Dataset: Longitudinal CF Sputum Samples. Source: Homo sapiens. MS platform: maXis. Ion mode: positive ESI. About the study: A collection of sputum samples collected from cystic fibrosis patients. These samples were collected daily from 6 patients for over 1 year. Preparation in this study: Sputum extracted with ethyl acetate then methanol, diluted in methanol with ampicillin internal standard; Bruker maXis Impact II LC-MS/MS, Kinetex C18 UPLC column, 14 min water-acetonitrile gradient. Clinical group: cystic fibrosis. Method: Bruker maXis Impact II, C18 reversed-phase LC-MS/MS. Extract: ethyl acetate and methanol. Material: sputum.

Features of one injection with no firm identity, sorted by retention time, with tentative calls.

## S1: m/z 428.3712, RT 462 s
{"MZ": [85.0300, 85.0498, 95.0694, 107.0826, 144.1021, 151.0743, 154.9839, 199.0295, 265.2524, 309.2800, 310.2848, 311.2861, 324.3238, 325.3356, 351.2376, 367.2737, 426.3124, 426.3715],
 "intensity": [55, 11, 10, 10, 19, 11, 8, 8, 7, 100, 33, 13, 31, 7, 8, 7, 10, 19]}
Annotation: Ion formula C25H50NO4+; adduct and structure open.

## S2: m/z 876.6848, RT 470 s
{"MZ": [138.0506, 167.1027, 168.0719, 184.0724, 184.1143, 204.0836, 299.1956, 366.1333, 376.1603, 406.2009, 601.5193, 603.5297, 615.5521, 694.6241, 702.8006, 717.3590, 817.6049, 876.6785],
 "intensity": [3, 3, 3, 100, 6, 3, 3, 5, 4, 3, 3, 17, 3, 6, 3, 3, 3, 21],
 "ion": ["", "", "", "", "", "", "", "", "", "", "", "C39H71O4+", "", "", "", "", "", "C52H95NO7P+ (precursor)"]}
Annotation: Best ion formula, uncertain: C52H95NO7P+. Estimated probability 0.58.

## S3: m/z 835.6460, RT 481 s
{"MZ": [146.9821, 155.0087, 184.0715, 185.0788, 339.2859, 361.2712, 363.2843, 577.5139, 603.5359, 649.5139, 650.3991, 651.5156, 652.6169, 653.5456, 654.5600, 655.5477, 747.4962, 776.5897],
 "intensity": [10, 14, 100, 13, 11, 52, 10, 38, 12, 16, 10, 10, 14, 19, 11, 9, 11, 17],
 "ion": ["C4H4O4P+", "", "", "C9H13O4+", "C21H39O3+", "C23H37O3+", "", "", "", "C36H74O7P+", "", "", "C41H82NO4+", "", "C39H76NO6+", "", "", ""]}
Annotation: Tentatively the lipid PS O-39:1 (C45H88NO9P, [M+NH4]+). This scan alone may not settle the call. Estimated probability 0.59.

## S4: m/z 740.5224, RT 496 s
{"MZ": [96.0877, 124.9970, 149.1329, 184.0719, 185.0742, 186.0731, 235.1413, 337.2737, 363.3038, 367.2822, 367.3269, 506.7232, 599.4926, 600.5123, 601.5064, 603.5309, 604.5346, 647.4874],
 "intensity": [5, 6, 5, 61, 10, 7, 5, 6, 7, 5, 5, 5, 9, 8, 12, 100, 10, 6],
 "ion": ["", "", "", "", "", "", "", "", "C27H39+", "C22H39O4+", "", "", "", "", "", "C39H71O4+", "", ""]}
Annotation: Ion C41H75NO8P+, likely [M+H]+ of C41H74NO8P; structure open. Class: Glycerophospholipids. Estimated probability 0.84.

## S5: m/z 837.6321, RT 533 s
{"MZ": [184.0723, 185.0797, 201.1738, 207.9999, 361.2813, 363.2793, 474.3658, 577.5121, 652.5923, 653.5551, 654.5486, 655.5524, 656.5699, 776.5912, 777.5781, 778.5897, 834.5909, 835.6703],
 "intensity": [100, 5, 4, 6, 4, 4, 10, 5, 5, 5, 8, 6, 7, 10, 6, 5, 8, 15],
 "ion": ["", "C9H13O4+", "", "C5H7NO6P+", "C22H37N2O2+", "", "C26H53NO4P+", "", "", "", "", "", "C39H79NO4P+", "", "", "C42H85NO9P+ loss of C2H5NO", "", ""]}
Annotation: Tentatively the lipid PC 36:1;O2 (C44H86NO10P, [M+NH4]+). Estimated probability 0.58.

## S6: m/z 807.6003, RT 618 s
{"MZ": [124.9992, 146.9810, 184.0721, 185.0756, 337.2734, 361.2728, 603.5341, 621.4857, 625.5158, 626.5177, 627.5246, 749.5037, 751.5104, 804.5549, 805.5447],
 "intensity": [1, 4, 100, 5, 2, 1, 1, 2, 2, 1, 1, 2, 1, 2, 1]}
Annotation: Tentatively the lipid PC O-36:5 (C44H80NO7P, [M+CH3CN+H]+). Another ion of the same compound would help confirm this. Estimated probability 0.52.

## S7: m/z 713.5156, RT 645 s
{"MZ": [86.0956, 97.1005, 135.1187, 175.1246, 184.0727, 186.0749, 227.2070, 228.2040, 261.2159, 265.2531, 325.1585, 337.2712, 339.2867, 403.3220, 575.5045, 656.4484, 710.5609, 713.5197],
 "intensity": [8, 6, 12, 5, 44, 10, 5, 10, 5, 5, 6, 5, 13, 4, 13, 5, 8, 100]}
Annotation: Small ions: 97.1005 C7H13+, 86.0956 C5H12N+. No formula scored well. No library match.

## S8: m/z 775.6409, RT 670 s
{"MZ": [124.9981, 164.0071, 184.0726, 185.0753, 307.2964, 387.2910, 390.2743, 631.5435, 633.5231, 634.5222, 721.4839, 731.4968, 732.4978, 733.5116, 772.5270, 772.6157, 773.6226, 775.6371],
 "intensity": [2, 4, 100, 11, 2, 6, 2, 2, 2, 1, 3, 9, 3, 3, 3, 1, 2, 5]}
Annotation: Tentatively the lipid PC O-36:1 (C44H88NO7P, [M+H]+). The selected precursor is its M+1 isotope peak. Estimated probability 0.57.

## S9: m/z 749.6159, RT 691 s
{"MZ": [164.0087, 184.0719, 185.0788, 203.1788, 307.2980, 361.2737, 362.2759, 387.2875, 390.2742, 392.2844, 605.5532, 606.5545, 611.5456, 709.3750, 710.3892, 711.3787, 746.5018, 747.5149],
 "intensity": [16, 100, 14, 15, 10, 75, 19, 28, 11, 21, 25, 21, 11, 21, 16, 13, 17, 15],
 "ion": ["C4H7NO4P+", "", "C9H13O4+", "C15H23+", "C21H39O+", "", "", "", "", "", "", "C35H77NO4P+", "", "", "", "", "", ""]}
Annotation: Tentatively the lipid PC O-33:1 (C41H82NO7P, [M+NH4]+). Estimated probability 0.58.

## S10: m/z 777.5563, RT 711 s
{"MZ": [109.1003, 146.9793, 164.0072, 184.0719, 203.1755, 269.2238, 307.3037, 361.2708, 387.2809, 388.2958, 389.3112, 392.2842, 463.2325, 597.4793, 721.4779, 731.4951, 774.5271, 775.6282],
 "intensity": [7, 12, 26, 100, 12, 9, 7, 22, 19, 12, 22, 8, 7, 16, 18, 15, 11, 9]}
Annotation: Best ion formula, uncertain: C45H79NO7P+. The selected precursor is its M+1 isotope peak. Estimated probability 0.55.

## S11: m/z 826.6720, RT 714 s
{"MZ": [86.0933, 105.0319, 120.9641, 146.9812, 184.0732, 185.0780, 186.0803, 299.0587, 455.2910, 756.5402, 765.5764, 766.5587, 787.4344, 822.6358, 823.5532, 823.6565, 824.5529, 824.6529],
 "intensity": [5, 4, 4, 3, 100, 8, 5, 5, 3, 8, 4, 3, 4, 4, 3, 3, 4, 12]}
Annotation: Tentatively the lipid PC O-40:3 (C48H92NO7P, [M+H]+). This scan alone may not settle the call. Estimated probability 0.67.

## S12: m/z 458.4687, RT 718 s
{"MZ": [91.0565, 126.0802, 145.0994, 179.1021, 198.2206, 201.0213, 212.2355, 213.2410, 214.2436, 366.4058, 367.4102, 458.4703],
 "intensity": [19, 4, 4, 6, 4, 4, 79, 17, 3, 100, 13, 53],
 "ion": ["", "", "C11H13+", "", "C13H28N+", "", "C14H30N+", "", "", "C25H52N+ loss of C7H8", "", "C32H60N+ (precursor)"]}
Annotation: [M]+ of C32H60N; probably benzyl-didodecyl-methylazanium, CCCCCCCCCCCC[N+](C)(CCCCCCCCCCCC)Cc1ccccc1 or a near isomer. Estimated probability 0.76.
Possible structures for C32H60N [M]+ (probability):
- benzyl-didodecyl-methylazanium, CCCCCCCCCCCC[N+](C)(CCCCCCCCCCCC)Cc1ccccc1: 0.76
- none of these: 0.24

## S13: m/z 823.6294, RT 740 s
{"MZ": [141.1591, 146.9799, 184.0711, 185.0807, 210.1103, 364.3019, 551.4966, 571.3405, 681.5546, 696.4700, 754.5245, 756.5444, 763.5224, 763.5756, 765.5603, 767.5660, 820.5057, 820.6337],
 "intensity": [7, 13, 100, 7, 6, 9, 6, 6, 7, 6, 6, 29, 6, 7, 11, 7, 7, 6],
 "ion": ["", "", "", "C9H13O4+", "C11H16NO3+", "", "C35H67O4+", "", "", "", "", "", "", "C44H80N2O6P+ loss of C3H8O", "C44H80NO7P+•", "C43H80N2O7P+ loss of C4H8", "", ""]}
Annotation: Best ion formula, uncertain: C47H88N2O7P+.

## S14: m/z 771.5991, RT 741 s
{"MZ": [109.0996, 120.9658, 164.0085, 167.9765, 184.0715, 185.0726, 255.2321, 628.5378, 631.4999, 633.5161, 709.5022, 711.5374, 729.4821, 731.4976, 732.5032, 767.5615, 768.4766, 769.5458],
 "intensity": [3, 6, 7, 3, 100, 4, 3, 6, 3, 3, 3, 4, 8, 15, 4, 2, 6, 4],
 "ion": ["", "", "C4H7NO4P+", "", "", "", "", "C37H75NO4P+", "", "", "", "", "", "", "", "", "", ""]}
Annotation: Tentatively the lipid SM 38:3;O3 (C43H83N2O7P, [M+H]+). Estimated probability 0.65.

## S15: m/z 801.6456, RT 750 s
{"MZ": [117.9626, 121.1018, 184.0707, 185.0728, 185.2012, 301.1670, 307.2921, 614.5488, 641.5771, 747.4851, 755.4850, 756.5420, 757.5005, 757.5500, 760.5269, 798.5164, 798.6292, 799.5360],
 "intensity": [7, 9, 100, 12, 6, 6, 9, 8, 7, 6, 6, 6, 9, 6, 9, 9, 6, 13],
 "ion": ["", "", "", "", "C11H25N2+", "", "", "", "", "", "", "", "", "", "", "", "", ""]}
Annotation: Best ion formula, uncertain: C45H90N2O7P+. Estimated probability 0.75.
